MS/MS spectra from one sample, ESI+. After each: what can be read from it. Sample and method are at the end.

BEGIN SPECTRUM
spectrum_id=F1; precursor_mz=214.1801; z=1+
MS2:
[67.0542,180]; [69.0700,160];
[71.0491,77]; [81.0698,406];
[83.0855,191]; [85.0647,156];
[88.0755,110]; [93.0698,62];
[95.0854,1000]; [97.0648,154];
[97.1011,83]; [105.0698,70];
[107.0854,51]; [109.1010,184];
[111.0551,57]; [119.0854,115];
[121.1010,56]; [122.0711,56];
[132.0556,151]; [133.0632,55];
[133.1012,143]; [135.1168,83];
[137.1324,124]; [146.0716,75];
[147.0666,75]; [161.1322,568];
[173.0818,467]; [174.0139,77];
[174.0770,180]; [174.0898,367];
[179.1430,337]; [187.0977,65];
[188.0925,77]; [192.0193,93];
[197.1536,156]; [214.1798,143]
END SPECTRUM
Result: Ion C12H24NO2+, likely [M+NH4]+ of C12H20O2; structure open. Elutes at 12.0 min.
Annotated peaks: 67.0542 C5H7+; 69.0700 C5H9+; 71.0491 C4H7O+; 81.0698 C6H9+; 83.0855 C6H11+; 85.0647 C5H9O+; 93.0698 C7H9+; 95.0854 C7H11+; 97.0648 C6H9O+; 97.1011 C7H13+; 105.0698 C8H9+; 107.0854 C8H11+; 109.1010 C8H13+; 119.0854 C9H11+ (loss of C3H13NO2); 121.1010 C9H13+ (loss of C3H11NO2); 133.1012 C10H13+ (loss of C2H11NO2); 135.1168 C10H15+ (loss of C2H9NO2); 137.1324 C10H17+ (loss of C2H7NO2); 161.1322 C12H17+ (loss of 2 H2O + NH3); 179.1430 C12H19O+ (loss of H2O + NH3); 197.1536 C12H21O2+ (loss of NH3); 214.1798 C12H24NO2+ precursor

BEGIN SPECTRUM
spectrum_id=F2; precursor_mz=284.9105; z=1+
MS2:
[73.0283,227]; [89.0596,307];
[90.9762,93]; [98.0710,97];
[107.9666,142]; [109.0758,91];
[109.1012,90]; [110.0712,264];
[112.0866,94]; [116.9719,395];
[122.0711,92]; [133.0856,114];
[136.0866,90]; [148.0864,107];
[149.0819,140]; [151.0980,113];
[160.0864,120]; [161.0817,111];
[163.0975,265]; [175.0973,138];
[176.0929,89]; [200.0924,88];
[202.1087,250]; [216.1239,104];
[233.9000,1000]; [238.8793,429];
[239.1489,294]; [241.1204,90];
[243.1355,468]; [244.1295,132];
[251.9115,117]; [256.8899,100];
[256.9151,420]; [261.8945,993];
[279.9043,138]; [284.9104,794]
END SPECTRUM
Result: Reads as inorganic or metal-containing ion. A better scan would help confirm this. Elutes at 11.8 min.

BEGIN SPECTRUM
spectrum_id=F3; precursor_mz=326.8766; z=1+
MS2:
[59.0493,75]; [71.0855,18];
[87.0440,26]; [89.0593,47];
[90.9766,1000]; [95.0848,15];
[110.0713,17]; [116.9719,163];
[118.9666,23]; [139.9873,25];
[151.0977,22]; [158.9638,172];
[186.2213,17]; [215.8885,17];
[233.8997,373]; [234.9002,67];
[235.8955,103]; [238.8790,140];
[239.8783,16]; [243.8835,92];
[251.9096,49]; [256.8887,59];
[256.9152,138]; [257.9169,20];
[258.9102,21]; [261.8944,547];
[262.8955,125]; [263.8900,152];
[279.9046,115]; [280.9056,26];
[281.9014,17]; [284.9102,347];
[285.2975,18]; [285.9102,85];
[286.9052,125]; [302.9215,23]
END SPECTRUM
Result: Reads as inorganic or metal-containing ion. Elutes at 11.9 min.

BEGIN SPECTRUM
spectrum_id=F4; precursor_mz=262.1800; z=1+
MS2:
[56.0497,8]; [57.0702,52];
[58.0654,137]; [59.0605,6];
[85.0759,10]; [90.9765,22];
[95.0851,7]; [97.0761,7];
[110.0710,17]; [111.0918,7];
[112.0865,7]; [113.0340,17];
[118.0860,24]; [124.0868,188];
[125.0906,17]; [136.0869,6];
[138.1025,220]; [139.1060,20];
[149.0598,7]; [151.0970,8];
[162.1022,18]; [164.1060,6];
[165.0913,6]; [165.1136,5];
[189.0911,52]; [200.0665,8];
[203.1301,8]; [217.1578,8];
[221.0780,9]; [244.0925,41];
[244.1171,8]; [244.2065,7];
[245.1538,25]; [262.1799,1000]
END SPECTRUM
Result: Composition C16H24NO2+; not identified further. A better scan would help confirm this. Elutes at 12.1 min.

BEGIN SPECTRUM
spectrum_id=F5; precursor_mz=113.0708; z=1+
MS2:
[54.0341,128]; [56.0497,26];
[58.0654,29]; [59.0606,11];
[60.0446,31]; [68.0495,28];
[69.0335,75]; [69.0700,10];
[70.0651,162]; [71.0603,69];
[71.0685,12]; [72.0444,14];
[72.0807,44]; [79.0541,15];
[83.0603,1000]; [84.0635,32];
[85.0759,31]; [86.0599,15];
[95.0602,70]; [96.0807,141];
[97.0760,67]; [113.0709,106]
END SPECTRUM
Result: Ion C5H9N2O+, likely [M+H]+ of C5H8N2O; structure open. Elutes at 11.9 min.
Annotated peaks: 54.0341 C3H4N+ (loss of C2H5NO); 69.0335 C4H5O+ (loss of CH4N2); 70.0651 C4H8N+ (loss of HNCO); 71.0603 C3H7N2+ (loss of C2H2O); 83.0603 C4H7N2+ (loss of CH2O); 95.0602 C5H7N2+ (loss of H2O); 113.0709 C5H9N2O+ precursor

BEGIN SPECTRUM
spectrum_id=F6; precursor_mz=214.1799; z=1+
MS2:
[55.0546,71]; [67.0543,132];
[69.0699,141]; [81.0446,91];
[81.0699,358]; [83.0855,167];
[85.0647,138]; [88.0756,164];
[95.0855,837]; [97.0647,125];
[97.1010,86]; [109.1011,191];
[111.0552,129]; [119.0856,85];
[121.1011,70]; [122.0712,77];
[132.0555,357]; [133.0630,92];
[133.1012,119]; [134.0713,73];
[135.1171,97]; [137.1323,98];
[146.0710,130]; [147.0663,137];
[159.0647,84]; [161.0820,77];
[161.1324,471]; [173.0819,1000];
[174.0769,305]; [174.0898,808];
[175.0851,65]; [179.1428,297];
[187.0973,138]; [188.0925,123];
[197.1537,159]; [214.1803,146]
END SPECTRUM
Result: Ion C12H24NO2+, likely [M+NH4]+ of C12H20O2; structure open. Elutes at 11.8 min.
Annotated peaks: 55.0546 C4H7+; 67.0543 C5H7+; 69.0699 C5H9+; 81.0699 C6H9+; 83.0855 C6H11+; 85.0647 C5H9O+; 95.0855 C7H11+; 97.0647 C6H9O+; 97.1010 C7H13+; 109.1011 C8H13+; 119.0856 C9H11+ (loss of C3H13NO2); 121.1011 C9H13+ (loss of C3H11NO2); 133.1012 C10H13+ (loss of C2H11NO2); 135.1171 C10H15+ (loss of C2H9NO2); 137.1323 C10H17+ (loss of C2H7NO2); 161.1324 C12H17+ (loss of 2 H2O + NH3); 179.1428 C12H19O+ (loss of H2O + NH3); 197.1537 C12H21O2+ (loss of NH3); 214.1803 C12H24NO2+ precursor

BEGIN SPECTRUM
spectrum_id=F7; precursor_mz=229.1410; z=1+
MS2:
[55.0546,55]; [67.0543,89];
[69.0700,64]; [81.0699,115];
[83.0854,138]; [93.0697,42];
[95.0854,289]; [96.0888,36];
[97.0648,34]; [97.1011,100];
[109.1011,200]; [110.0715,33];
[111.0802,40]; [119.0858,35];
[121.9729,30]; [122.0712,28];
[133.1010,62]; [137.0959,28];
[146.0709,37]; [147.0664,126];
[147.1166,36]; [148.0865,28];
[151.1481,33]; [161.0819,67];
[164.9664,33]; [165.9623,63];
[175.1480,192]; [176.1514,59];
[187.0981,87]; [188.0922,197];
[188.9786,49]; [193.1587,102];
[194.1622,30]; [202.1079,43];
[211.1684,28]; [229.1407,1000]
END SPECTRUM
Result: By mass alone: 148.0865 C8H10N3+, 122.0712 C6H8N3+, 110.0715 C5H8N3+. Formula: undetermined. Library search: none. Elutes at 11.8 min.

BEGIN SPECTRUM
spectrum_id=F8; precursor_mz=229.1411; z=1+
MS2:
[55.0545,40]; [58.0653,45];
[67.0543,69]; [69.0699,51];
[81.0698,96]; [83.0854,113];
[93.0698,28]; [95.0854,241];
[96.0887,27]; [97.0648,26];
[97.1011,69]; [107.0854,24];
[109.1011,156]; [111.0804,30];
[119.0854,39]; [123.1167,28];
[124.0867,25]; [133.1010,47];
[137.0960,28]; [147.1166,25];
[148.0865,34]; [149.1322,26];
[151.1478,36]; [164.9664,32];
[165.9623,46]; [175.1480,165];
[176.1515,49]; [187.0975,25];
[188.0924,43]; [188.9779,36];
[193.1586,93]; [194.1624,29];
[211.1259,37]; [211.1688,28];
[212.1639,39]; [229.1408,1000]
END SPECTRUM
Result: By mass alone: 151.1478 C11H19+, 148.0865 C8H10N3+, 124.0867 C6H10N3+, 58.0653 C3H8N+. Formula: undetermined. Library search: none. Elutes at 12.0 min.

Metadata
Source given for the study: built environment
Mass spectrometer: Q Exactive
Sample: method: C18 positive ESI Q Exactive Plus; setting: office building; material: cloth surface swab; extract: 50% ethanol; surface location: floor_addIfOfficeOrLab
Title: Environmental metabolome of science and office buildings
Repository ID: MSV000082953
